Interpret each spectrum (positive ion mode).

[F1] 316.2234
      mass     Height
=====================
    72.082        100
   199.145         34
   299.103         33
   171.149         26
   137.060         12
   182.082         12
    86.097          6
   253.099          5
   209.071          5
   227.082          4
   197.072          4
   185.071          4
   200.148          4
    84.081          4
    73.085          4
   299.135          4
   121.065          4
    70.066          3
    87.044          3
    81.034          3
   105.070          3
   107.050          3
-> [M+H]+ of C15H29N3O4; a weak lead is CC(C)C(N)C(=O)NC(C(=O)NC(C(=O)O)C(C)C)C(C)C or something close to it. (p = 0.68). tR 5.4 min.
Structure candidates for C15H29N3O4 [M+H]+, most likely first: CC(C)C(N)C(=O)NC(C(=O)NC(C(=O)O)C(C)C)C(C)C: 0.68 | something else: 0.32

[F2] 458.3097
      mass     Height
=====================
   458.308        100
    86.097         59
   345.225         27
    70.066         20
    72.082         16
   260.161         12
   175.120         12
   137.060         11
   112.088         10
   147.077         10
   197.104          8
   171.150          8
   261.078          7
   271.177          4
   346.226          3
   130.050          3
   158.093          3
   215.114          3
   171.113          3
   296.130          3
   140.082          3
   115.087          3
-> Likely formula C20H39N7O5 ([M+H]+, ion C20H40N7O5+). (p = 0.87). tR 5.4 min.

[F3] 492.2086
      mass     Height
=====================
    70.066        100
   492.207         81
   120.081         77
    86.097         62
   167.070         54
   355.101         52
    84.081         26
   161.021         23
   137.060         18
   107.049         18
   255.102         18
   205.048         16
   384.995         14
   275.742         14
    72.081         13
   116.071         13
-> Low-mass fragments fit 120.081 C8H10N+, 107.049 C7H7O+, 86.097 C5H12N+, 84.081 C5H10N+, 72.081 C4H10N+. Commonly read as 120.081 (phenylalanine immonium), 86.097 (leucine or isoleucine immonium), 84.081 (lysine or pipecolate immonium), though other structures fit. tR 5.5 min.

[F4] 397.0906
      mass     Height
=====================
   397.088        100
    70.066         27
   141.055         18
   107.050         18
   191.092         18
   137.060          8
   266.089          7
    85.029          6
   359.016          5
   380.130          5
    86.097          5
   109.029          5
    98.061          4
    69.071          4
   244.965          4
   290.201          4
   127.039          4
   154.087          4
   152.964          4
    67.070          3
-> Low-mass fragments fit 141.055 C7H9O3+, 107.050 C7H7O+, 86.097 C5H12N+, 85.029 C4H5O2+, 70.066 C4H8N+. Commonly read as 86.097 (leucine or isoleucine immonium), 70.066 (proline immonium), though other structures fit. tR 5.5 min.

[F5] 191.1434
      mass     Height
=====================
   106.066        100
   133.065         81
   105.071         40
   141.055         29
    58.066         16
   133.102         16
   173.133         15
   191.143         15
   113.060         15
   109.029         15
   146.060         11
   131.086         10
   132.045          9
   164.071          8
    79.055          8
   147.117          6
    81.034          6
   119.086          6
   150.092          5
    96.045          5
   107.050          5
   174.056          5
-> Mass differences fit H2O to 173.133. Ion formula C13H19O+; adduct and structure open. tR 5.5 min.

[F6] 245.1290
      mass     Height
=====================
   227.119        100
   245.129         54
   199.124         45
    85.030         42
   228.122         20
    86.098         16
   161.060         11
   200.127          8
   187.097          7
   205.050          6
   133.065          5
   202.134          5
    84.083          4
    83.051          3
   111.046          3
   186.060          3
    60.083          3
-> Mass differences fit H2O to 227.119, CH2O2 to 199.124. Tentative composition C14H17N2O2+. This spectrum alone may not be enough to confirm it. (p = 0.73). tR 5.6 min.

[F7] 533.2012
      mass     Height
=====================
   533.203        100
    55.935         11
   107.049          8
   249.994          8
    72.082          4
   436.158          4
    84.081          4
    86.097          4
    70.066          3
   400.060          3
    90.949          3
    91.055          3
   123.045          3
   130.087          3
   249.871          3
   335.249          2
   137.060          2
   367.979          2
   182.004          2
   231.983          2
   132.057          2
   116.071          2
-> Low-mass fragments fit 107.049 C7H7O+, 91.055 C7H7+, 86.097 C5H12N+, 84.081 C5H10N+, 72.082 C4H10N+. Commonly read as 91.055 (benzyl or tropylium), 86.097 (leucine or isoleucine immonium), 84.081 (lysine or pipecolate immonium), though other structures fit. tR 5.6 min.

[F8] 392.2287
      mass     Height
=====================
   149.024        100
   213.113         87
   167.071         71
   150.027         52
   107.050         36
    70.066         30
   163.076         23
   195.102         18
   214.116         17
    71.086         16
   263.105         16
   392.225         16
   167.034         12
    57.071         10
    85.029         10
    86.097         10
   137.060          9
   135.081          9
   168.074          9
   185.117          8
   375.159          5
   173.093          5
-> Tentative composition C18H34NO8+. This spectrum alone may not be enough to confirm it. (p = 0.69). tR 5.6 min.

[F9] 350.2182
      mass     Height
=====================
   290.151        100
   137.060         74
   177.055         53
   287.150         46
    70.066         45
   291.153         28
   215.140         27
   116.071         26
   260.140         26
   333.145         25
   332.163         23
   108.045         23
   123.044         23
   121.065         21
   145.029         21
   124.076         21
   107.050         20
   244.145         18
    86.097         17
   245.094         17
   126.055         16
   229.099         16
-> Low-mass fragments fit 123.044 C7H7O2+, 121.065 C8H9O+, 116.071 C5H10NO2+, 108.045 C6H6NO+, 70.066 C4H8N+. Commonly read as 70.066 (proline immonium), though other structures fit. tR 5.6 min.

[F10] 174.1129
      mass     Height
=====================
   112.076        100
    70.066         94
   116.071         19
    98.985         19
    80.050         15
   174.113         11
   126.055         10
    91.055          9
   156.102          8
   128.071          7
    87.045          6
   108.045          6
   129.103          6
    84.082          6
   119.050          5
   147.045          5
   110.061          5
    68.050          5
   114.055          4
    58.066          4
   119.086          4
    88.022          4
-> [M+H]+ of C8H15NO3; a weak lead is CC(=O)CC(C)NC(C)C(=O)O or something close to it. (p = 0.51). tR 5.6 min.
Structure candidates for C8H15NO3 [M+H]+, most likely first: CC(=O)CC(C)NC(C)C(=O)O: 0.30 | 1-(1-hydroxypropyl)pyrrolidine-2-carboxylic acid, CCC(O)N1CCCC1C(=O)O: 0.05 | something else: 0.65

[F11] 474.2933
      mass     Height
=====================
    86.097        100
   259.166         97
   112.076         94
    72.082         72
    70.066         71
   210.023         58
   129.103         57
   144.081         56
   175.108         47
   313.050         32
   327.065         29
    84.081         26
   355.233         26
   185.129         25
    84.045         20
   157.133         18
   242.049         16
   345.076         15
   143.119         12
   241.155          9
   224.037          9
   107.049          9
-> Tentative composition C21H40N5O7+. This spectrum alone may not be enough to confirm it. (p = 0.70). tR 5.6 min.

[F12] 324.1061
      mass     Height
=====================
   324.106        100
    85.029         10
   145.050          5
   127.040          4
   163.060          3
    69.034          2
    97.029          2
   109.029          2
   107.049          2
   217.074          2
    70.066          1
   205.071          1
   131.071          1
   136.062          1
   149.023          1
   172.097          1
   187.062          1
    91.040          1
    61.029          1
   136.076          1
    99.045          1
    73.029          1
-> Likely formula C13H19NO7 ([M+Na]+, ion C13H19NNaO7+). This ion alone may not settle the call. (p = 0.87). tR 5.6 min.

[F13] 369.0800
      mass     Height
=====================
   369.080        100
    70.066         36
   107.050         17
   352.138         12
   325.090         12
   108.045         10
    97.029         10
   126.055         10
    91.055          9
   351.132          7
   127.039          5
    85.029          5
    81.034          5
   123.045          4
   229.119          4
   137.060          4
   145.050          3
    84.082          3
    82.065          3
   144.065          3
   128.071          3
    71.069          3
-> Low-mass fragments fit 126.055 C6H8NO2+, 108.045 C6H6NO+, 107.050 C7H7O+, 97.029 C5H5O2+, 70.066 C4H8N+. Commonly read as 70.066 (proline immonium), though other structures fit. tR 5.6 min.

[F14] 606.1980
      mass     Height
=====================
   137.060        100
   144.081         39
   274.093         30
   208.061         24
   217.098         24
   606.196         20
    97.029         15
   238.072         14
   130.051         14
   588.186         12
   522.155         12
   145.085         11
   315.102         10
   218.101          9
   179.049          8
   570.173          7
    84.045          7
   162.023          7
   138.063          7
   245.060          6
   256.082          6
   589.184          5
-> Tentative composition C24H36N3O13S+. (p = 0.59). tR 5.6 min.

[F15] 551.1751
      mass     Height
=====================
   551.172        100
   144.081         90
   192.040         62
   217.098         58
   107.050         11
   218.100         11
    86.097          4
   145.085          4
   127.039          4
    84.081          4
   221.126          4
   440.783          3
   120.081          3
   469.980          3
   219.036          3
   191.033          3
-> Low-mass fragments fit 144.081 C10H10N+, 107.050 C7H7O+. tR 5.6 min.

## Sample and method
Sample origin: Cyrtopodium glutiniferum
Instrument: Q Exactive Plus
Preparation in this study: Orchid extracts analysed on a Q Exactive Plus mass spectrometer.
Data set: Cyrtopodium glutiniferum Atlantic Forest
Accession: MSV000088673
